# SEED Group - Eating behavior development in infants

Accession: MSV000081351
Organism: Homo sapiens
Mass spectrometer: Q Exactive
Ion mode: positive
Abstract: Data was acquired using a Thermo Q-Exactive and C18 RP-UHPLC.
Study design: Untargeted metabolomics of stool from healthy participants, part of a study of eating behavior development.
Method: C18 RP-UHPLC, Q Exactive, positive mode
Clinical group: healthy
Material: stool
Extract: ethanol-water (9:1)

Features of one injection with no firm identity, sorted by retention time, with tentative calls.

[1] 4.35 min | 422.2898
81.0699   1139 C6H9+, 83.0492   3853 C5H7O+, 91.0541   714 C7H7+, 93.0699   979 C7H9+
95.0855   1000 C7H11+, 105.0698   1229 C8H9+, 107.0854   1093 C8H11+, 119.0856   1135 C9H11+
121.1011   1223 C9H13+, 143.0703   1494 C7H11O3+, 147.1168   2786 C11H15+, 159.1167   1030 C12H15+
165.1275   1951 C11H17O+, 195.1168   953 C15H15+, 197.1321   697 C15H17+, 209.1323   753 C16H17+
243.1373   1094, 285.1682   848, 305.2256   3228 C23H29+, 323.2363   4021 C23H31O+ loss of CH9NO4
333.2211   1489 C24H29O+ loss of H11NO4, 351.2319   10000 C24H31O2+ loss of H9NO3, 352.2354   894, 369.2424   8447 C24H33O3+ loss of 2 H2O + NH3
370.2462   758, 387.2529   6943 C24H35O4+ loss of H2O + NH3, 388.2557   674, 405.2635   1582 C24H37O5+ loss of NH3
What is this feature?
Tentatively 3a-7,12-diketo-cholanic-acid, CC(CCC(=O)O)C1CCC2C3C(=O)CC4CC(O)CCC4(C)C3CC(=O)C12C or a related isomer (C24H36O5, [M+NH4]+). Class: Steroids and steroid derivatives.
Candidates for C24H36O5 [M+NH4]+, with the chance of each: 3a-7,12-diketo-cholanic-acid, CC(CCC(=O)O)C1CCC2C3C(=O)CC4CC(O)CCC4(C)C3CC(=O)C12C 0.33; 3alpha-Hydroxy-1,7-dioxo-5beta-cholan-24-oic Acid, CC(CCC(=O)O)C1CCC2C3C(=O)CC4CC(O)CC(=O)C4(C)C3CCC12C 0.05; CC(CCC(=O)O)C1CCC2C3CC(=O)C4CC(=O)CCC4(C)C3CC(O)C12C 0.03; other 0.59

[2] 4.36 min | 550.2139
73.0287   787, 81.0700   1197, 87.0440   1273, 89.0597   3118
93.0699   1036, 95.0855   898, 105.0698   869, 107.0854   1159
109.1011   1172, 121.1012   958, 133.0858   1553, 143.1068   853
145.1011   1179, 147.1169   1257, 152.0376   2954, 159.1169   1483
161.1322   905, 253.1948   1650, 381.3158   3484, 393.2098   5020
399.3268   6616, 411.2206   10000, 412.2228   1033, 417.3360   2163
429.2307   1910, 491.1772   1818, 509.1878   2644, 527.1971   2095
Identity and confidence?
Fragments with one fitting formula: 161.1322 C12H17+, 159.1169 C12H15+, 147.1169 C11H15+, 145.1011 C11H13+, 143.1068 C8H15O2+, 121.1012 C9H13+, 109.1011 C8H13+, 107.0854 C8H11+, 105.0698 C8H9+, 95.0855 C7H11+, 93.0699 C7H9+, 89.0597 C4H9O2+, 87.0440 C4H7O2+, 81.0700 C6H9+, 73.0287 C3H5O2+. Commonly read as 89.0597 (polyethylene glycol unit), though other structures fit. No formula scored well. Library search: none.

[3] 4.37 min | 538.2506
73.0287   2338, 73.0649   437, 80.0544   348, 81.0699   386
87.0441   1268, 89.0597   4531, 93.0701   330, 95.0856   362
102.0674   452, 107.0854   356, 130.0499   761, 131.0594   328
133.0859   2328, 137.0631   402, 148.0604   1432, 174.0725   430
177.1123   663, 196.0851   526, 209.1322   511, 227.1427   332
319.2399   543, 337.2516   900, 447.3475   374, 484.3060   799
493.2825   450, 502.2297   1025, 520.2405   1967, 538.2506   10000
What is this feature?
Losses from the precursor: H2O to 520.2405, 2 H2O to 502.2297. Fragments with one fitting formula: 148.0604 C5H10NO4+, 130.0499 C5H8NO3+, 107.0854 C8H11+, 95.0856 C7H11+, 93.0701 C7H9+, 89.0597 C4H9O2+, 87.0441 C4H7O2+, 81.0699 C6H9+, 73.0649 C4H9O+, 73.0287 C3H5O2+. Commonly read as 89.0597 (polyethylene glycol unit), though other structures fit. Tentative formulas, best first: C27H37N3NaO7+ 0.15. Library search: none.

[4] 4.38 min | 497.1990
67.0545   506 C5H7+, 73.0287   1071 C3H5O2+, 79.0543   679 C6H7+, 81.0700   831 C6H9+
87.0441   806 C4H7O2+, 89.0597   2600 C4H9O2+, 91.0542   1541 C7H7+, 93.0698   762 C7H9+
95.0491   4500 C6H7O+, 105.0699   1212 C8H9+, 117.0698   9243 C9H9+, 121.0647   742 C8H9O+
129.0697   1294 C10H9+, 131.0855   2220 C10H11+, 133.0859   1096, 133.1010   3074
142.0777   630, 147.1167   494 C11H15+, 157.1011   1965 C12H13+, 175.1116   4358 C12H15O+
197.0936   560 C12H14NaO+, 241.1425   544 C13H21O4+, 257.1146   1598 C14H18NaO3+, 317.1358   3081 C16H22NaO5+
377.1569   5449 C18H26NaO7+, 437.1773   7544 C20H30NaO9+ loss of C2H4O2, 438.1815   770, 497.1979   10000 C22H34NaO11+ (precursor)
Best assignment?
Ion C22H34NaO11+, likely [M+Na]+ of C22H34O11; structure open.

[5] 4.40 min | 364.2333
55.0547   231, 57.0703   325, 67.0545   867 C5H7+, 69.0702   477 C5H9+
71.0494   905 C4H7O+, 79.0544   1246 C6H7+, 81.0700   1171 C6H9+, 83.0857   403 C6H11+
85.0648   10000 C5H9O+, 86.0681   253, 93.0698   1161 C7H9+, 95.0855   1349 C7H11+
97.0648   293, 105.0699   629 C8H9+, 106.0732   328, 107.0855   2688 C8H11+
109.1011   339, 111.0804   448 C7H11O+, 121.1011   716 C9H13+, 123.0804   349
123.1168   372, 124.0837   222, 149.1325   3132 C11H17+, 165.1275   283
166.1308   268, 167.1431   1967 C11H19O+, 227.1642   1946 C13H23O3+, 235.1329   315
What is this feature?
Tentative composition C17H34NO7+.

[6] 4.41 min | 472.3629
58.0656   1208, 67.0544   1160 C5H7+, 73.0285   1061 C3H5O2+, 81.0699   1849 C6H9+
85.0285   965 C4H5O2+, 87.0442   1665 C4H7O2+, 89.0597   5503, 93.0700   995 C7H9+
95.0855   1956 C7H11+, 107.0855   1426 C8H11+, 109.1009   1039 C8H13+, 119.0856   1012 C9H11+
121.0754   1174, 133.0859   2294, 133.1010   1088, 142.9383   1090
143.1067   2964 C8H15O2+, 144.1106   894, 145.0860   1930 C7H13O3+, 145.1019   1106 C11H13+
159.1167   948 C12H15+, 213.1637   878 C16H21+, 227.1787   1016 C17H23+, 253.1948   1904 C19H25+
365.2835   1006, 383.2932   953 C26H39O2+ loss of H11NO4, 401.3050   10000 C26H41O3+ loss of H9NO3, 419.3150   3650 C26H43O4+ loss of 2 H2O + NH3
What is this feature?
Tentatively 27-Norcholestanehexol, CC(CCC(O)C(O)CO)C1CCC2C3C(O)CC4CC(O)CCC4(C)C3CC(O)C12C or a related isomer (C26H46O6, [M+NH4]+).
Candidates for C26H46O6 [M+NH4]+, with the chance of each: 27-Norcholestanehexol, CC(CCC(O)C(O)CO)C1CCC2C3C(O)CC4CC(O)CCC4(C)C3CC(O)C12C 0.44; other 0.56

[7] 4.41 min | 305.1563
55.0547   89 C4H7+, 67.0545   174 C5H7+, 71.0493   81 C4H7O+, 79.0543   92 C6H7+
81.0700   251 C6H9+, 85.0285   220 C4H5O2+, 85.0648   73 C5H9O+, 91.0543   133 C7H7+
93.0698   190 C7H9+, 95.0855   861 C7H11+, 105.0699   131 C8H9+, 107.0855   385 C8H11+
109.1012   368 C8H13+, 121.1008   125 C9H13+, 123.1167   143 C9H15+, 125.0961   77 C8H13O+
133.1011   1083, 149.0961   141 C10H13O+, 151.1117   1125 C10H15O+, 155.1066   87 C9H15O2+
158.9961   77, 167.1064   128 C10H15O2+, 169.1222   351 C10H17O2+, 183.1742   166
185.1172   77, 199.1316   144, 215.1267   106, 305.1561   10000 C18H25O2S+ (precursor)
What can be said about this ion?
Tentative composition C18H25O2S+.

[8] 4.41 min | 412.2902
57.0339   643 C3H5O+, 59.0496   10000 C3H7O+, 60.0529   128, 69.0702   163
81.0700   151, 87.0441   2520 C4H7O2+, 89.0598   180, 93.0698   118
95.0856   232, 99.0806   188, 101.0959   119, 107.0855   122
109.1012   104, 115.0752   195, 117.0910   3396 C6H13O2+, 118.0945   105
175.1329   1013 C9H19O3+, 233.1743   208, 395.2628   136
Annotation?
Tentative composition C19H42NO8+.
Candidates for C19H38O8 [M+NH4]+, with the chance of each: CC(COC(C)COC(C)COC(C)COC(C)COC(C)CO)OC=O (in silico) 0.10; CC(O)COC(C)COC(C)COC(C)COC(C)COC(C)COC=O (in silico) 0.06; other 0.84
